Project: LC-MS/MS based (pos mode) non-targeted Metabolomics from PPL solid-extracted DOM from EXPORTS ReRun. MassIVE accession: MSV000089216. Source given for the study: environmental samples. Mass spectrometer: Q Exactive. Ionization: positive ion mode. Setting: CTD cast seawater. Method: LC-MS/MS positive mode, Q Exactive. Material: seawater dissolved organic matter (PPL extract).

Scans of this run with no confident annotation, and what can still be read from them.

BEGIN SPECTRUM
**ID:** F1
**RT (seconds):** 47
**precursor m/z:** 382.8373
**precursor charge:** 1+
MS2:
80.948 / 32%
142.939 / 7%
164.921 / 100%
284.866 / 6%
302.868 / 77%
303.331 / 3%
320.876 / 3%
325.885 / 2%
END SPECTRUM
Reads as inorganic or metal-containing ion. Confidence 0.80.

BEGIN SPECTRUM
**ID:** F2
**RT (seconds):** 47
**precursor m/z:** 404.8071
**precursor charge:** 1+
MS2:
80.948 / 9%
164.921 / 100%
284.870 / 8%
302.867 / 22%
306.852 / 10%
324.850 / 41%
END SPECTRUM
Reads as inorganic or metal-containing ion. Confidence 0.80.

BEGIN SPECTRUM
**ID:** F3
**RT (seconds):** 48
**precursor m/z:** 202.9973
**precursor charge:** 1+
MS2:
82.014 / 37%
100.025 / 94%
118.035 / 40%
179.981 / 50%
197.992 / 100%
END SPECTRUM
Probably not a sample metabolite as such: magnesium adduct ion, MgC4H7N2O4S+. Confidence 0.50.

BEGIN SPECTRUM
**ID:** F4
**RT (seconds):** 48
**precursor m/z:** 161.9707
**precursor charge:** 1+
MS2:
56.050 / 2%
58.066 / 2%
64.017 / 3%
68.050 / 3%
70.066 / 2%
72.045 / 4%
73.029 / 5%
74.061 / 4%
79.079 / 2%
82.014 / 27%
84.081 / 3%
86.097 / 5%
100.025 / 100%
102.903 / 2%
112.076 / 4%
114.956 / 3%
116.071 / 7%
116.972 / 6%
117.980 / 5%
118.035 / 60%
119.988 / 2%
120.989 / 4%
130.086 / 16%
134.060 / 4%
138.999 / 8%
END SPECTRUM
Losses from the precursor: SO3 to 82.014.

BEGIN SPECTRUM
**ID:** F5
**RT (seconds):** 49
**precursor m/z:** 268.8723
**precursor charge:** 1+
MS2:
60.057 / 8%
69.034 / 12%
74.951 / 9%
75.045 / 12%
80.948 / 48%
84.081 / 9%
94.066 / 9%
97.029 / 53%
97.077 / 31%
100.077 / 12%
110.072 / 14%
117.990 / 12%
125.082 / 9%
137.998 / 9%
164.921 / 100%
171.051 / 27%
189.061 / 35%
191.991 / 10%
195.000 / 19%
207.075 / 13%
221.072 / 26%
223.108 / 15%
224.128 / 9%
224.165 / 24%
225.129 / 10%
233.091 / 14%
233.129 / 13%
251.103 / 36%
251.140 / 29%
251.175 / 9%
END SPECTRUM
Reads as inorganic or metal-containing ion. This scan alone may not settle the call. Confidence 0.78.

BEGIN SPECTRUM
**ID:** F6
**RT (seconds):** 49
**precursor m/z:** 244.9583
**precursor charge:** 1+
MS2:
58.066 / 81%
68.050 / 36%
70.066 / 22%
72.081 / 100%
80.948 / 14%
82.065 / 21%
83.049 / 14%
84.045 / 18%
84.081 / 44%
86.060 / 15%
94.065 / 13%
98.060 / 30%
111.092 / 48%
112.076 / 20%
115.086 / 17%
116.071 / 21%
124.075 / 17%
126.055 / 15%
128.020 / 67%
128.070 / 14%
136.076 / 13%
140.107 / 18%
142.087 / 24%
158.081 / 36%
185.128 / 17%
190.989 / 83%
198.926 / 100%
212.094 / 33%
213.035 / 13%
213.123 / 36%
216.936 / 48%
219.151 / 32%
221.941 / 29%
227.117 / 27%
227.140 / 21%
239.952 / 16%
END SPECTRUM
Reads as inorganic or metal-containing ion. This scan alone may not settle the call. Confidence 0.78.

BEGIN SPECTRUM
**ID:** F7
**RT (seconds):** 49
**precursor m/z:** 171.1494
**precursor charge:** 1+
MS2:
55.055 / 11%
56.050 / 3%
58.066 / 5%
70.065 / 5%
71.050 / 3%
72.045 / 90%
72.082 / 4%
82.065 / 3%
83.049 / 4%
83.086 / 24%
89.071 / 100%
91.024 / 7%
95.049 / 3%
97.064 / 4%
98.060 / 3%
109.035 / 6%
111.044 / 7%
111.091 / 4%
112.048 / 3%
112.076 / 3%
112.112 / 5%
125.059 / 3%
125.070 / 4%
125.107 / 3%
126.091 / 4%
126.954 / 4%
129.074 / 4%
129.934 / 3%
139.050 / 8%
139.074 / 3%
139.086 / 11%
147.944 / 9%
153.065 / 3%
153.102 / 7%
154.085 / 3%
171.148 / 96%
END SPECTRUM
Ion C9H19N2O+, likely [M+H]+ of C9H18N2O; structure open. Confidence 0.87.
Ranked candidates for C9H18N2O [M+H]+: 3-Cyclohexyl-1,1-dimethylurea, CN(C)C(=O)NC1CCCCC1, p=0.13 | none of these, p=0.87

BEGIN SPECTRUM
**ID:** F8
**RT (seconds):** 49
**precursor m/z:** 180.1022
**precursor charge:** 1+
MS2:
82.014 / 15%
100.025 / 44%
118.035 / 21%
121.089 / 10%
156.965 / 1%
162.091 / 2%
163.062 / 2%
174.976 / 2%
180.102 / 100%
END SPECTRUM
Tentative composition C10H14NO2+. Possibly formed in the source.

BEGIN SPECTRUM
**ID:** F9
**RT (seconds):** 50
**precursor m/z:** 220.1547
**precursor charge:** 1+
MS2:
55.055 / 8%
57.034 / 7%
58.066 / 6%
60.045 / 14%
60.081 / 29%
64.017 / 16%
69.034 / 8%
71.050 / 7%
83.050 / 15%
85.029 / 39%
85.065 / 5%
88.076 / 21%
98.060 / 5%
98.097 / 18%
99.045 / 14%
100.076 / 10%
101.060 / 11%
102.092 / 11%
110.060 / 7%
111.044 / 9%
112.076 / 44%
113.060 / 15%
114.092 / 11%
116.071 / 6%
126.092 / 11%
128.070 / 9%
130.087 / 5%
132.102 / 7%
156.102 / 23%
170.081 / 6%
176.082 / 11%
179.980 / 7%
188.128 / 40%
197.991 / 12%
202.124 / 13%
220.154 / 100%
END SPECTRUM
Losses from the precursor: CH4O to 188.128. Ion C10H22NO4+, likely [M+H]+ of C10H21NO4; structure open. Confidence 0.79.

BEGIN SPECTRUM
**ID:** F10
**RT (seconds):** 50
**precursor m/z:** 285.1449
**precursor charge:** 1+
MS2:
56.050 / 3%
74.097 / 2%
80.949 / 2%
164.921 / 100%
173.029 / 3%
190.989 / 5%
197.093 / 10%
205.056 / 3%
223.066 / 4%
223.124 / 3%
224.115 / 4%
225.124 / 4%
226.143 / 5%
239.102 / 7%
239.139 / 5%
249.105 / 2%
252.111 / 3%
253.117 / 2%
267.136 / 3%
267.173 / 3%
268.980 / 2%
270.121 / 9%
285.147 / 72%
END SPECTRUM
Tentative composition C13H21N2O5+.

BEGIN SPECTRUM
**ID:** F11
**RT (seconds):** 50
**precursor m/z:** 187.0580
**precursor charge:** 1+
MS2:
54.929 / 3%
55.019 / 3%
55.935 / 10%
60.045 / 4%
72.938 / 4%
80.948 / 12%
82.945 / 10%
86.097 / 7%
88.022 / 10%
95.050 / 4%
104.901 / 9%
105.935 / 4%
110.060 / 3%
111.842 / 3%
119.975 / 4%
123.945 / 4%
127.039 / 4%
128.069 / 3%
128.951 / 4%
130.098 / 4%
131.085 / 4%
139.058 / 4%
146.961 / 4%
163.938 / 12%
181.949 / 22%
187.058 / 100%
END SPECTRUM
By mass alone: 110.060 C6H8NO+.

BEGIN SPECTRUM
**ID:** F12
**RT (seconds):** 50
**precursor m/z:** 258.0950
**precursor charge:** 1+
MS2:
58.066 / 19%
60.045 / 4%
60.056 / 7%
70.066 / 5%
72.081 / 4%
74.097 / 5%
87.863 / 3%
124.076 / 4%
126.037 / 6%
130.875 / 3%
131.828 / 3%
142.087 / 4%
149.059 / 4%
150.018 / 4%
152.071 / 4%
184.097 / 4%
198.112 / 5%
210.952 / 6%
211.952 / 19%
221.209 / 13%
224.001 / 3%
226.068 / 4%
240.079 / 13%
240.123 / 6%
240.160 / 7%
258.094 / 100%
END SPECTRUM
Ion formula C9H17NNaO6+; adduct and structure open. This ion alone may not settle the call.

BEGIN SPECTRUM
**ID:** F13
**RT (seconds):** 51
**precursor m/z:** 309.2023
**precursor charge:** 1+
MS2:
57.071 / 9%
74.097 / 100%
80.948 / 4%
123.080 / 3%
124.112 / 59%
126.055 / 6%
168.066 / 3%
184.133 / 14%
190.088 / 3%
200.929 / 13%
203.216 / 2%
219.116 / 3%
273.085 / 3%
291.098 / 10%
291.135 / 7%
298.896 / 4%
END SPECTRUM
By mass alone: 74.097 C4H12N+, 57.071 C4H9+. Tentative formulas, best first: C13H29N2O6+ 0.31.

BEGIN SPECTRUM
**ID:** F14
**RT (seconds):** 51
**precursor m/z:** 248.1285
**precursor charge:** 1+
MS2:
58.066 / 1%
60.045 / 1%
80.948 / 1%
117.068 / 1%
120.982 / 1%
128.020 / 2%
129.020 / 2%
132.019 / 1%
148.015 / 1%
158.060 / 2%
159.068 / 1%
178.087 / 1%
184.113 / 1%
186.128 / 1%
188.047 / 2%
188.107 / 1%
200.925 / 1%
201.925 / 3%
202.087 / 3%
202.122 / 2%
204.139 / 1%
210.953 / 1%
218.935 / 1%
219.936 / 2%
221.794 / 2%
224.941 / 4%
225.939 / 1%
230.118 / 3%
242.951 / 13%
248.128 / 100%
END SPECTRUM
Losses from the precursor: H2O to 230.118, C2H6O to 202.087, C2H4O2 to 188.107. By mass alone: 60.045 C2H6NO+.

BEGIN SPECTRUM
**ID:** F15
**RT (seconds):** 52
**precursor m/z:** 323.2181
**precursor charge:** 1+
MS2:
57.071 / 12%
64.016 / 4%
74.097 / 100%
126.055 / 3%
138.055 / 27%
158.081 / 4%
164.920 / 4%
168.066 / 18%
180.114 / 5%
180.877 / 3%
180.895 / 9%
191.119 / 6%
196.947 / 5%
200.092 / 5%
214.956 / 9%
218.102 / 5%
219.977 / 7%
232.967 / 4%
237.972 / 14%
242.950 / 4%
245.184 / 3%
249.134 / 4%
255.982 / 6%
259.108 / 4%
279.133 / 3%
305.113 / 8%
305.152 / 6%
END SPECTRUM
By mass alone: 74.097 C4H12N+. Tentative formulas, best first: C14H31N2O6+ 0.16.

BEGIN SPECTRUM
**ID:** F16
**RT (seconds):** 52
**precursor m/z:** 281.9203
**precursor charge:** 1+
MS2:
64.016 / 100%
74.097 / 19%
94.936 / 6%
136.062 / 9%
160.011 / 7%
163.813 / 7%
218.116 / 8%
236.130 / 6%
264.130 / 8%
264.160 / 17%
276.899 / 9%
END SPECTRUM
By mass alone: 74.097 C4H12N+.
